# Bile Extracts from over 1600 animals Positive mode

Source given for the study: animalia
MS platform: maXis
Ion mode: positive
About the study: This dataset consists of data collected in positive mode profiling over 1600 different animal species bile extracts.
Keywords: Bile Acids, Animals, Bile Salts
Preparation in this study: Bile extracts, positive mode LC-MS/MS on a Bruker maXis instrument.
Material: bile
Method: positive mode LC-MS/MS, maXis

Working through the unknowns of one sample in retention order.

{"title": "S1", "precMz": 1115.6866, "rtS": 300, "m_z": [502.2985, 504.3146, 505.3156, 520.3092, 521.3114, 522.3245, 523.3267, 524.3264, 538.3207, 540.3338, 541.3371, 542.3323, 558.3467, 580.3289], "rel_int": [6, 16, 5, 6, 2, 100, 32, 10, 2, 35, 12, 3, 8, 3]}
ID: Composition C58H103N2O14S2+; not identified further. Some main peaks are unassigned, so the spectrum may be mixed.

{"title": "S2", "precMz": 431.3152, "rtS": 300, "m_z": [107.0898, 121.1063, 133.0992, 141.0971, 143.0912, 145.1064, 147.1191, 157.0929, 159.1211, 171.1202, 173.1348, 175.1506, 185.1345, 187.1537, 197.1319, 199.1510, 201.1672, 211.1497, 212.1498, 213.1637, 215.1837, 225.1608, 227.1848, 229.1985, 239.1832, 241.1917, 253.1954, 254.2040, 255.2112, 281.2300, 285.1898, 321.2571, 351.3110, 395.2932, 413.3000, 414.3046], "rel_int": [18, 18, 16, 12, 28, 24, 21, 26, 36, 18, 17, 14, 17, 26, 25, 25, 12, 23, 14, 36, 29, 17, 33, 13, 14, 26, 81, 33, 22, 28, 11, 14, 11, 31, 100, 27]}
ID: Composition C27H43O4+; not identified further. A better scan would help confirm this. Some main peaks are unassigned, so the spectrum may be mixed.

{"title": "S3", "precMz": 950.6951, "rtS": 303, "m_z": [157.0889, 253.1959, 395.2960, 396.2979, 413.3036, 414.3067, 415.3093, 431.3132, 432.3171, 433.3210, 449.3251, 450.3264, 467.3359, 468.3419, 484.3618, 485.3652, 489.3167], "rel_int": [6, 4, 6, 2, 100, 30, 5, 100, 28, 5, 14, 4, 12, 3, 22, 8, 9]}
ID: [2M+NH4]+ of C27H46O6; a weak lead is CC(CCC(O)C(C)C(=O)O)C1CCC2C3C(O)CC4CC(O)CCC4(C)C3CC(O)C12C or something close to it. Another ion of the same compound would help confirm this.
Fragment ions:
- 253.1959: C19H25+
- 413.3036: C27H41O3+
- 431.3132: C27H43O4+
- 449.3251: C27H45O5+
- 467.3359: C27H47O6+
- 484.3618: C27H50NO6+

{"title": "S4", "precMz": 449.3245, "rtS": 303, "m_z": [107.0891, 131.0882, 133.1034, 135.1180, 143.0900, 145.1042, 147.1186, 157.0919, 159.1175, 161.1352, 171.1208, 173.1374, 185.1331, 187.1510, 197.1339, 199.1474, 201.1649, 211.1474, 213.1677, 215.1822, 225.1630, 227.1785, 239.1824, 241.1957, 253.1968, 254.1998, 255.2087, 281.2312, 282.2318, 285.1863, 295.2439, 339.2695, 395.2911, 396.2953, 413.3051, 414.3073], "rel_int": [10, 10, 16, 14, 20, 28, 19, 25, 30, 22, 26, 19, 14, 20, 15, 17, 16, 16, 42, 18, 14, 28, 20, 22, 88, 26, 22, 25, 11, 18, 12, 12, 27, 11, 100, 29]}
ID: Composition C27H45O5+; not identified further. A better scan would help confirm this. Some main peaks are unassigned, so the spectrum may be mixed.

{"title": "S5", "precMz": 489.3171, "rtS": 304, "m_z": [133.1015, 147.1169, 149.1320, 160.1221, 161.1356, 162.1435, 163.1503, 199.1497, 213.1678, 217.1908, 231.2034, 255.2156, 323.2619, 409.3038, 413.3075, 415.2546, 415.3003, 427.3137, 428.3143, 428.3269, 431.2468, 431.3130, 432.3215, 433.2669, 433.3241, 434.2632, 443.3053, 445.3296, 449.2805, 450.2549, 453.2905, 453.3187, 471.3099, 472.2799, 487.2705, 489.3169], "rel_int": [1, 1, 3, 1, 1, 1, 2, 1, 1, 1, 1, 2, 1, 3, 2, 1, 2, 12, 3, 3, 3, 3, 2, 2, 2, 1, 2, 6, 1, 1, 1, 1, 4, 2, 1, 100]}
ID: Ion formula probably C27H46NaO6+. Class: Steroids and steroid derivatives.
Structure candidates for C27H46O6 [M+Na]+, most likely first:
- 10% CC(CCC(O)C(C)C(=O)O)C1CCC2C3C(O)CC4CC(O)CCC4(C)C3CC(O)C12C
- 3% CC(CCC(O)C(C)C(=O)O)C1CCC2C3CC(O)C4CC(O)CCC4(C)C3CC(O)C12C
- 87% none of these
Fragment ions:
- 133.1015: C10H13+
- 147.1169: C11H15+
- 149.1320: C11H17+
- 199.1497: C15H19+
- 409.3038: C26H42NaO2+ loss of CH4O4
- 413.3075: C27H41O3+ loss of H5NaO3
- 427.3137: C26H44NaO3+ loss of CH2O3
- 433.3241: C25H46NaO4+ loss of C2O2
- 445.3296: C26H46NaO4+ loss of CO2
- 471.3099: C27H44NaO5+ loss of H2O
- 489.3169: C27H46NaO6+ (precursor)

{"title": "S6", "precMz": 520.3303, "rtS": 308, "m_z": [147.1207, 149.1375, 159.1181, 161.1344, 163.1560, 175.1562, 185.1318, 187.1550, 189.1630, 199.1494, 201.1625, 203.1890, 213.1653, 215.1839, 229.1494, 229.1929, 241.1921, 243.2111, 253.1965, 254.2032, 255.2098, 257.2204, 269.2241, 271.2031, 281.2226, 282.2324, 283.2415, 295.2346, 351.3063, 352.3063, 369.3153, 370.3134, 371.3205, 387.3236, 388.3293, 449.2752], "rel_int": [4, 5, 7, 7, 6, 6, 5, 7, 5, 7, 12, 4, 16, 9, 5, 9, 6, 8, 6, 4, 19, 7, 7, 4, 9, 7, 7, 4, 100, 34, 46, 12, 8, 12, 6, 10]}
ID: Ion formula probably C26H50NO7S+.
Fragment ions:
- 147.1207: C8H19S+
- 159.1181: C12H15+
- 161.1344: C9H21S+
- 185.1318: C14H17+
- 189.1630: C14H21+
- 201.1625: C15H21+
- 215.1839: C13H27S+
- 229.1929: C17H25+
- 243.2111: C18H27+
- 255.2098: C19H27+
- 269.2241: C20H29+
- 271.2031: C19H27O+
- 283.2415: C21H31+
- 351.3063: C23H43S+
- 369.3153: C23H45OS+
- 449.2752: C26H41O4S+ loss of H9NO3

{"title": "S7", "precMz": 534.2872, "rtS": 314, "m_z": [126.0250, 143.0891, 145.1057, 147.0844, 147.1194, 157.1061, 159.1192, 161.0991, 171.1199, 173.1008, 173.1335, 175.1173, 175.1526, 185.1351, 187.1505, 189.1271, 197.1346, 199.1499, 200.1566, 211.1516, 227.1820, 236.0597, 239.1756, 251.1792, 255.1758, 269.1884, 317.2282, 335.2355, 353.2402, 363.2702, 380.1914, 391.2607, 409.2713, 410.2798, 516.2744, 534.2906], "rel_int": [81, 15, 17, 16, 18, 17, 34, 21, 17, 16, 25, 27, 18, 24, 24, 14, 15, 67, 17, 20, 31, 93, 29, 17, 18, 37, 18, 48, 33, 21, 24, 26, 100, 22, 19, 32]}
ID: Ion formula probably C27H45NNaO6S+. A better scan would help confirm this.
Fragment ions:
- 143.0891: C8H15S+
- 145.1057: C8H17S+
- 147.0844: C7H15OS+
- 147.1194: C8H19S+
- 159.1192: C9H19S+
- 161.0991: C8H17OS+
- 171.1199: C10H19S+
- 173.1008: C9H17OS+
- 173.1335: C13H17+
- 175.1526: C10H23S+
- 185.1351: C11H21S+
- 187.1505: C11H23S+
- 189.1271: C13H17O+
- 199.1499: C12H23S+
- 211.1516: C13H23S+
- 227.1820: C14H27S+
- 236.0597: C8H14NO5S+
- 380.1914: C20H30NO4S+
- 516.2744: C27H43NNaO5S+ loss of H2O
- 534.2906: C27H45NNaO6S+ (precursor)

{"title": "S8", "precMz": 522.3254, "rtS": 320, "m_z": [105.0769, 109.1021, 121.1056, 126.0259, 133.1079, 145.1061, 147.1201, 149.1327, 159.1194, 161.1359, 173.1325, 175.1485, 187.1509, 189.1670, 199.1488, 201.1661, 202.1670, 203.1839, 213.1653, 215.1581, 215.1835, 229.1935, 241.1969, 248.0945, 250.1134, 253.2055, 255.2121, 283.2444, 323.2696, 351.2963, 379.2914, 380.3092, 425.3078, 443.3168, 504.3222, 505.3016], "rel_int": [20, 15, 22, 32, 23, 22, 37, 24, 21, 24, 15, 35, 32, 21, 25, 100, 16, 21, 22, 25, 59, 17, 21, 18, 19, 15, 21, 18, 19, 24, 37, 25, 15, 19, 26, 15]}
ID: Likely formula C29H51NO7S ([M+H-2H2O]+, ion C29H48NO5S+). Class: Steroids and steroid derivatives.
Structure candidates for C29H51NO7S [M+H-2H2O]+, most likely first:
- 11% CC(CCC(O)C(C)C(=O)NCCS(=O)(=O)O)C1CCC2C3C(O)CC4CC(O)CCC4(C)C3CCC12C (in silico)
- 89% none of these
Fragment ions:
- 109.1021: C8H13+
- 147.1201: C8H19S+
- 149.1327: C11H17+
- 159.1194: C9H19S+
- 161.1359: C9H21S+
- 173.1325: C13H17+
- 175.1485: C13H19+
- 187.1509: C11H23S+
- 189.1670: C11H25S+
- 199.1488: C15H19+
- 201.1661: C12H25S+
- 203.1839: C12H27S+
- 215.1835: C13H27S+
- 229.1935: C17H25+
- 248.0945: C10H18NO4S+
- 283.2444: C18H35S+
- 505.3016: C29H45O5S+ loss of NH3

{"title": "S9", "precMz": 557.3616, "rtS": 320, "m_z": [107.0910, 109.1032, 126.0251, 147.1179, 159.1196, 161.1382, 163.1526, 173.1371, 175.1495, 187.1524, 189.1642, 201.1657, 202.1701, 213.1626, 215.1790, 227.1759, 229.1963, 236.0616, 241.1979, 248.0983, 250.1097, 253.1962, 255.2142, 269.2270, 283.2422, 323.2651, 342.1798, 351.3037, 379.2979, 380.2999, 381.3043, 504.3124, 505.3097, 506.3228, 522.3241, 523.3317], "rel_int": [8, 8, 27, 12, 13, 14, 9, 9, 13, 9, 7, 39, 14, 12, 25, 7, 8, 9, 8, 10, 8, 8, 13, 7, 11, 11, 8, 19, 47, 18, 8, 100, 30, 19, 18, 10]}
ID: Ion formula probably C29H53N2O6S+. Another ion of the same compound would help confirm this.
Fragment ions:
- 147.1179: C11H15+
- 159.1196: C9H19S+
- 173.1371: C10H21S+
- 187.1524: C11H23S+
- 189.1642: C14H21+
- 201.1657: C12H25S+
- 213.1626: C16H21+
- 215.1790: C16H23+
- 227.1759: C12H23N2O2+
- 241.1979: C15H29S+
- 250.1097: C10H20NO4S+
- 255.2142: C16H31S+
- 351.3037: C26H39+
- 504.3124: C29H46NO4S+ loss of 2 H2O + NH3
- 505.3097: C28H45N2O4S+ loss of CH8O2
- 522.3241: C29H48NO5S+ loss of H2O + NH3

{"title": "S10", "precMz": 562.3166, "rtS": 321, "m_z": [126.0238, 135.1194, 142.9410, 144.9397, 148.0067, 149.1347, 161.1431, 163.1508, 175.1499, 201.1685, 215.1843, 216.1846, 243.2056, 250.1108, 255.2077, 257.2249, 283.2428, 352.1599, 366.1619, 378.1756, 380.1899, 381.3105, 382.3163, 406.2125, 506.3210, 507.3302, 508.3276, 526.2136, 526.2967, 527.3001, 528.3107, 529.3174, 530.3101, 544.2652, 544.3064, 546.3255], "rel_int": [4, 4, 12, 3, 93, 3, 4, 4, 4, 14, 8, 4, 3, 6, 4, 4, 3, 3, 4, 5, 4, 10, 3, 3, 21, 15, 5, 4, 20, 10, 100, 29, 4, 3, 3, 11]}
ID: Composition C29H49NNaO6S+; not identified further. Another ion of the same compound would help confirm this.

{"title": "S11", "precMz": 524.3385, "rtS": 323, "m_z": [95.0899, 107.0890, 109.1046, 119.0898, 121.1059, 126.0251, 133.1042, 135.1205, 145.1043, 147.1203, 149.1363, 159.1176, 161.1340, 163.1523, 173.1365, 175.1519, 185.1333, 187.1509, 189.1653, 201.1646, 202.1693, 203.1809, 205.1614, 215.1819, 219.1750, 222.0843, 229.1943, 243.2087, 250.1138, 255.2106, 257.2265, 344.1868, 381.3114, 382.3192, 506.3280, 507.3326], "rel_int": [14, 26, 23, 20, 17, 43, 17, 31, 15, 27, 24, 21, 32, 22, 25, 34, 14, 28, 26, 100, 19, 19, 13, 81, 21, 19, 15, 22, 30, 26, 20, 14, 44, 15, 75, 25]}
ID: [M+H-H2O]+ of C29H51NO6S; a weak lead is 3alpha,7alpha-dihydroxy-5beta-cholestan-26-oyl taurine, CC(CCCC(C)C1CCC2C3C(O)CC4CC(O)CCC4(C)C3CCC12C)C(=O)NCCS(=O)(=O)O or something close to it.
Structure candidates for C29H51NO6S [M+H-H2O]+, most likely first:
- 41% 3alpha,7alpha-dihydroxy-5beta-cholestan-26-oyl taurine, CC(CCCC(C)C1CCC2C3C(O)CC4CC(O)CCC4(C)C3CCC12C)C(=O)NCCS(=O)(=O)O
- 59% none of these
Fragment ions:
- 119.0898: C6H15S+
- 133.1042: C7H17S+
- 145.1043: C8H17S+
- 147.1203: C8H19S+
- 159.1176: C12H15+
- 161.1340: C9H21S+
- 173.1365: C10H21S+
- 175.1519: C10H23S+
- 185.1333: C14H17+
- 187.1509: C11H23S+
- 201.1646: C15H21+
- 205.1614: C11H25OS+
- 215.1819: C13H27S+
- 219.1750: C15H23O+
- 229.1943: C17H25+
- 243.2087: C18H27+
- 255.2106: C19H27+
- 257.2265: C19H29+
- 344.1868: C17H30NO4S+
- 381.3114: C27H41O+
- 506.3280: C29H48NO4S+ loss of H2O

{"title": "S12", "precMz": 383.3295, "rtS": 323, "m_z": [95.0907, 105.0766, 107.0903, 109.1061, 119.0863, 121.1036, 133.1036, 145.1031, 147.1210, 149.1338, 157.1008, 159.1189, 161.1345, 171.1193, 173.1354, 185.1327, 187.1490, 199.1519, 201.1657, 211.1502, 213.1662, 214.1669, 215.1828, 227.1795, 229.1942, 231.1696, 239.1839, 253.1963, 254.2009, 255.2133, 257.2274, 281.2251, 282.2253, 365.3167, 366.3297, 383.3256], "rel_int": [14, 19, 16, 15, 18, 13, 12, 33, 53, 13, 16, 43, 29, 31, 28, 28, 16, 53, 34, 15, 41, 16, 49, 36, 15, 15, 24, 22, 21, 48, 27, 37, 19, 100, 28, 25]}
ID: Composition C27H43O+; not identified further. Some main peaks are unassigned, so the spectrum may be mixed.

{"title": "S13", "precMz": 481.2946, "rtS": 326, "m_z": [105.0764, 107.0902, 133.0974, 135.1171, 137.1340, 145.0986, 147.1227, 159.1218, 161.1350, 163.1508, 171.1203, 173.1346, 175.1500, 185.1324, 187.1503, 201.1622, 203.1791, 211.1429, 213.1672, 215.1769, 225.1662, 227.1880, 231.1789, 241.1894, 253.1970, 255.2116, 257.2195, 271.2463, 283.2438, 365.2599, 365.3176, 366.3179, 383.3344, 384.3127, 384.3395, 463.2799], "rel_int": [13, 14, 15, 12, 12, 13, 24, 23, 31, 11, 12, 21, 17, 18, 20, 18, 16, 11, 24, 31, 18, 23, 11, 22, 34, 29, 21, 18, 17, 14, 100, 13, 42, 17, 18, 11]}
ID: Likely formula C27H48O7S ([M+H-2H2O]+, ion C27H45O5S+).

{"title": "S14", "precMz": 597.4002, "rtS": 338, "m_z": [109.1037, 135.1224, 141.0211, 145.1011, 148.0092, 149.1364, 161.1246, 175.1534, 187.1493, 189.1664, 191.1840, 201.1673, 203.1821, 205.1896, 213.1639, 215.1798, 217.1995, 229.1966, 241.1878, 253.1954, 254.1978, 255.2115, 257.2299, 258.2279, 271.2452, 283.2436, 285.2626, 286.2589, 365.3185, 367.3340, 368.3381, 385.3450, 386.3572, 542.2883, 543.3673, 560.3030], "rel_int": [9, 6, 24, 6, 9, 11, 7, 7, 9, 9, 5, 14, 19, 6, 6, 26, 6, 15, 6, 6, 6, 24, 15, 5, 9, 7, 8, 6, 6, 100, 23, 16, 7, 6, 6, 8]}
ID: Ion formula probably C33H57O9+. A better scan would help confirm this.
Fragment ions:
- 145.1011: C11H13+
- 187.1493: C14H19+
- 213.1639: C16H21+
- 215.1798: C16H23+
- 229.1966: C17H25+
- 253.1954: C19H25+
- 255.2115: C19H27+
- 283.2436: C21H31+
- 367.3340: C27H43+
- 385.3450: C27H45O+
- 543.3673: C33H51O6+ loss of 3 H2O

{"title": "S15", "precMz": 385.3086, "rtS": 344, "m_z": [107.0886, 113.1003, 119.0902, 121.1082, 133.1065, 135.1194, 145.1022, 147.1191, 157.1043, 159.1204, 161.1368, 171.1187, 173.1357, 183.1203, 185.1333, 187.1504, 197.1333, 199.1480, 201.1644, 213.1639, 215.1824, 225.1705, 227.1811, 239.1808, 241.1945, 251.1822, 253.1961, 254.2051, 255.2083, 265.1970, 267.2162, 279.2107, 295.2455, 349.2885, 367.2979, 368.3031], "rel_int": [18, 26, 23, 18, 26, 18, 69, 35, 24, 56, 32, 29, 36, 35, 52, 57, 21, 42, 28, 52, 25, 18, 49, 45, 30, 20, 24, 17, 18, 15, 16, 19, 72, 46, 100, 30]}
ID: Likely formula C26H44O4 ([M+H-2H2O]+, ion C26H41O2+). Some main peaks are unassigned, so the spectrum may be mixed.

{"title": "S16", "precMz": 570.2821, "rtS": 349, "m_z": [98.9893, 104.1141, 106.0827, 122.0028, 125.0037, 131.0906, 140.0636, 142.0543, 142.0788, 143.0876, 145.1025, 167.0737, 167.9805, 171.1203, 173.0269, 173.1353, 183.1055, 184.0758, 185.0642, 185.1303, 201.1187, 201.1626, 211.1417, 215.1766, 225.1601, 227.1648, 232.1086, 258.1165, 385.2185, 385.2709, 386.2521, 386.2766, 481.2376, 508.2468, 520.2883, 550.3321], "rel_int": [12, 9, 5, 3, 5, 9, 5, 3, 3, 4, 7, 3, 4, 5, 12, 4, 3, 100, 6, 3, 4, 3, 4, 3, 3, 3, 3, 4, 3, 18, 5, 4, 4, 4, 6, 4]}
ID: Likely formula C28H44NO9P ([M+H]+, ion C28H45NO9P+). A better scan would help confirm this.
Fragment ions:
- 184.0758: C12H10NO+
- 386.2521: C20H36NO6+
- 508.2468: C26H39NO7P+ loss of C2H6O2
